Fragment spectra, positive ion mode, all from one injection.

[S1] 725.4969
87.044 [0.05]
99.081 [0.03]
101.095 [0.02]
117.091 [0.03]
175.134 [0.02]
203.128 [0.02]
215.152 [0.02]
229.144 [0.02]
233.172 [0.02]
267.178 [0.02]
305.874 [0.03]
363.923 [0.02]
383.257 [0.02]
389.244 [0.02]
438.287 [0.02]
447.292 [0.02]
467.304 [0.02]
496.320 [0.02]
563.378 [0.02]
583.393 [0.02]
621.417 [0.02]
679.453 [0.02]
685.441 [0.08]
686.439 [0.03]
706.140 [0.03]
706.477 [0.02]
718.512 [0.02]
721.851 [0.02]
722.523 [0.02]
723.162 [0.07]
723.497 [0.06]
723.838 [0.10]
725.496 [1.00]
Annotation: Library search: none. No formula scored well. Neutral losses: C2H6O to 679.453. Fragments with one fitting formula: 117.091 C6H13O2+, 87.044 C4H7O2+. Elutes at 10.8 min.

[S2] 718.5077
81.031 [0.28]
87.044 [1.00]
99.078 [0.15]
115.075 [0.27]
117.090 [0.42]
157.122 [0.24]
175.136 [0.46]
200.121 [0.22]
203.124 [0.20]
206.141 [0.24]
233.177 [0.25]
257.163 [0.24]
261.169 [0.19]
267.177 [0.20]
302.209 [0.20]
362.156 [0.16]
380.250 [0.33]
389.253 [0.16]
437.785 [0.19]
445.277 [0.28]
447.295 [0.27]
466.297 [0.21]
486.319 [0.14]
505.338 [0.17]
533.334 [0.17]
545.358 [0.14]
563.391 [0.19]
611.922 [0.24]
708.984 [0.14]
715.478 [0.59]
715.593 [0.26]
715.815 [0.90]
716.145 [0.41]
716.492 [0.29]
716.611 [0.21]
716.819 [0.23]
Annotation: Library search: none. No formula scored well. Fragments with one fitting formula: 157.122 C9H17O2+, 87.044 C4H7O2+. Elutes at 10.7 min.

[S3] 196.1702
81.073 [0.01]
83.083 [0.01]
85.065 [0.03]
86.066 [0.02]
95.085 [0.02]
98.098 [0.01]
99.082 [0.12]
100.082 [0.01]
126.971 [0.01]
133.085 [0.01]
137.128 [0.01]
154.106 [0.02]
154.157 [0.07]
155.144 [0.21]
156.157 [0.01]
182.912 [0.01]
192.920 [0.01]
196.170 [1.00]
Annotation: The ion is C12H22NO+. A better scan would help confirm this. Elutes at 11.0 min.
Peak assignments: 196.170 C12H22NO+ (precursor); 155.144 C10H19O+ (loss of C2H3N); 95.085 C7H11+ (loss of C5H11NO); 85.065 C5H9O+ (loss of C7H13N)

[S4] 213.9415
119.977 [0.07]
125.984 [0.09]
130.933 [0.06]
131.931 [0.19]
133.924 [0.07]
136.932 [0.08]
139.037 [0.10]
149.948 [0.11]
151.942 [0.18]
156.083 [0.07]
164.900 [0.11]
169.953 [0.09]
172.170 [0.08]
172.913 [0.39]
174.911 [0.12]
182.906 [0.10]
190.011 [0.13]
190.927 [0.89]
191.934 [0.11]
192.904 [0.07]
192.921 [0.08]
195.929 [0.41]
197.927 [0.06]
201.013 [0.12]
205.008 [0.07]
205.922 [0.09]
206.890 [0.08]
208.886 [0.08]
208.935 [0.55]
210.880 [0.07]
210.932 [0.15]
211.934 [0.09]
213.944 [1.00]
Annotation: Likely inorganic or metal-containing ion. Elutes at 11.1 min.

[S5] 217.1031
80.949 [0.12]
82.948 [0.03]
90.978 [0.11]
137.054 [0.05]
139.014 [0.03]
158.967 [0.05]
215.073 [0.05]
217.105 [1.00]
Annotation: Likely inorganic or metal-containing ion. Elutes at 11.0 min.

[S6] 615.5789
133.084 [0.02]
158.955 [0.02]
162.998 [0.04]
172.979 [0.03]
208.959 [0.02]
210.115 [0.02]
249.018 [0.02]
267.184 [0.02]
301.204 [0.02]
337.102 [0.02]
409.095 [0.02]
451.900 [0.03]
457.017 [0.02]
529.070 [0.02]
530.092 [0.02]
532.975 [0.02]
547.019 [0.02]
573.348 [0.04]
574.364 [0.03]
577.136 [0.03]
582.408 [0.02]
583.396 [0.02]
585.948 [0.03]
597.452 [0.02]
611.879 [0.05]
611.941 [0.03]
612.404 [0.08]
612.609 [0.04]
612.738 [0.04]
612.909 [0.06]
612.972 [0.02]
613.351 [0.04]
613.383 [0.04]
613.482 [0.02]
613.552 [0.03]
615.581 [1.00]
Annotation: Best ion formula, uncertain: C38H76N2NaO2+. Another ion of the same compound would help confirm this. Elutes at 10.8 min.

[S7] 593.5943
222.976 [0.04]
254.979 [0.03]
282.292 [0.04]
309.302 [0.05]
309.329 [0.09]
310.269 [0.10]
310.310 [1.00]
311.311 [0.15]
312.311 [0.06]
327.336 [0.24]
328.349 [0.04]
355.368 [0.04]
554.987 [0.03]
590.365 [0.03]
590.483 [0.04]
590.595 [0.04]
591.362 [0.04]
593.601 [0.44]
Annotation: [M+H]+ of C38H76N2O2; a weak lead is CCCCCCCCCCCCCCCCCC(=O)NCCNC(=O)CCCCCCCCCCCCCCCCC or something close to it. A better scan would help confirm this. Elutes at 10.8 min.
Peak assignments: 593.601 C38H77N2O2+ (precursor); 327.336 C20H43N2O+; 310.310 C20H40NO+
Possible structures for C38H76N2O2 [M+H]+ (probability): CCCCCCCCCCCCCCCCCC(=O)NCCNC(=O)CCCCCCCCCCCCCCCCC, p=0.64; CC(C)CCCCCCCCCCCCCCC(=O)NCCNC(=O)CCCCCCCCCCCCCCC(C)C, p=0.04; other, p=0.32

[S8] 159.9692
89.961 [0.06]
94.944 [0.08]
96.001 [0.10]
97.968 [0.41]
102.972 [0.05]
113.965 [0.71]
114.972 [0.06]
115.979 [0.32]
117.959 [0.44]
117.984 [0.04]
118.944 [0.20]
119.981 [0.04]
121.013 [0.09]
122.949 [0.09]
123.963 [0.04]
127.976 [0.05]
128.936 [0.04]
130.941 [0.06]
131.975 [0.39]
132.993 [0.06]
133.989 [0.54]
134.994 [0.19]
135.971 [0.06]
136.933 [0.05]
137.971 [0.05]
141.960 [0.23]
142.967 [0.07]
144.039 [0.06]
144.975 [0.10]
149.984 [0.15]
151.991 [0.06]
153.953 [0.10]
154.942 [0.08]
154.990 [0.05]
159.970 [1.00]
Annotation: Likely inorganic or metal-containing ion. Elutes at 11.1 min.

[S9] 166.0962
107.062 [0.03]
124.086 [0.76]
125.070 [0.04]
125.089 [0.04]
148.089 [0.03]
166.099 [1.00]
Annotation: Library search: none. No formula scored well. Neutral losses: C2H2O to 124.086. Fragments with one fitting formula: 124.086 C6H10N3+. Elutes at 11.0 min.

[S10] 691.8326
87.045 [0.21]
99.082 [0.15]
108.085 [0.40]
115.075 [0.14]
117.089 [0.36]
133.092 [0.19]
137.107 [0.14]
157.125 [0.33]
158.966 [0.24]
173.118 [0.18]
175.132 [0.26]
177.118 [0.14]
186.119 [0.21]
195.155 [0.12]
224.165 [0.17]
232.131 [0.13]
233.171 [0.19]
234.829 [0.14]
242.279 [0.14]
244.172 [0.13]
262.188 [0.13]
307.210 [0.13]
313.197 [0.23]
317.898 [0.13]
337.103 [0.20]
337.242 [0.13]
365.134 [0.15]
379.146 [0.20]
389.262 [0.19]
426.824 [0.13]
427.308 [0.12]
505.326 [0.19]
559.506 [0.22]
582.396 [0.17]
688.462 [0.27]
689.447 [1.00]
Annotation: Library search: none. No formula scored well. Fragments with one fitting formula: 137.107 C8H13N2+, 115.075 C6H11O2+, 87.045 C4H7O2+. Elutes at 10.6 min.

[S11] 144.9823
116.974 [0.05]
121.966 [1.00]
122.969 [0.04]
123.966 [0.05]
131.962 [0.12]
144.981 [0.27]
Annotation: Likely inorganic or metal-containing ion. Elutes at 11.0 min.

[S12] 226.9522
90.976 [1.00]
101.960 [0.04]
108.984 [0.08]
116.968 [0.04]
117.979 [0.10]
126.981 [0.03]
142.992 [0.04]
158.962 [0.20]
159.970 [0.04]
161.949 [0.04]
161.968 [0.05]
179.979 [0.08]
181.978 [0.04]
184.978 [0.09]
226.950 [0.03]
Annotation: Likely inorganic or metal-containing ion. Elutes at 10.6 min.

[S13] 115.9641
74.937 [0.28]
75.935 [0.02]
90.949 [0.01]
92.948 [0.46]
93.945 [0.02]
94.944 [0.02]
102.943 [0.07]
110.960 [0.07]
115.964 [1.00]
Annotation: Likely inorganic or metal-containing ion. Elutes at 11.1 min.

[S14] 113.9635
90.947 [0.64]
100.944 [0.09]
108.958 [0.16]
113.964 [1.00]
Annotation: Probably not a sample metabolite as such: iron adduct ion, FeC2H4NO+. Elutes at 11.1 min.

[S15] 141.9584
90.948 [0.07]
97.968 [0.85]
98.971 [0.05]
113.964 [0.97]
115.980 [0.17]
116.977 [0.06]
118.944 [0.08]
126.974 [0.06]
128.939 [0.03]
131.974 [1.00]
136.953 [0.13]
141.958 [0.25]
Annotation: Likely inorganic or metal-containing ion. Elutes at 11.1 min.

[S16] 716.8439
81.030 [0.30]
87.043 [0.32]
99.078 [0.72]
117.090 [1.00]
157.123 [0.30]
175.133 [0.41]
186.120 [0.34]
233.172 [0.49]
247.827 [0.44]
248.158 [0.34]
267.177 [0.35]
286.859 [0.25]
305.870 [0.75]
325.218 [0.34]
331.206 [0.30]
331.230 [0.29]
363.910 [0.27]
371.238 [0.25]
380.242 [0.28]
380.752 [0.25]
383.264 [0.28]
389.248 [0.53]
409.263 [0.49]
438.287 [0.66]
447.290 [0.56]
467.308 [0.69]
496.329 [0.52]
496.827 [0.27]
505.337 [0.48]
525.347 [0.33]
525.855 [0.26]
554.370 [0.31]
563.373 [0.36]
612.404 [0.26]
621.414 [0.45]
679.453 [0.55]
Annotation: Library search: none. No formula scored well. Fragments with one fitting formula: 157.123 C9H17O2+, 87.043 C4H7O2+. Elutes at 10.9 min.

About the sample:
Organism: Homo sapiens
Instrument: maXis
Study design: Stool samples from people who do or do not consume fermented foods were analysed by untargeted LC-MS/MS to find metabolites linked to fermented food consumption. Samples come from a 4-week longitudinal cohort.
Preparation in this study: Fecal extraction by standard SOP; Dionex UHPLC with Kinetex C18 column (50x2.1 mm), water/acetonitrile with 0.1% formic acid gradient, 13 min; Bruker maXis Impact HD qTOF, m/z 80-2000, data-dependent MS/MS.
This injection: material: feces
Dataset: Danone fermentation study
Keywords: fecal, fermentation, fermented foods
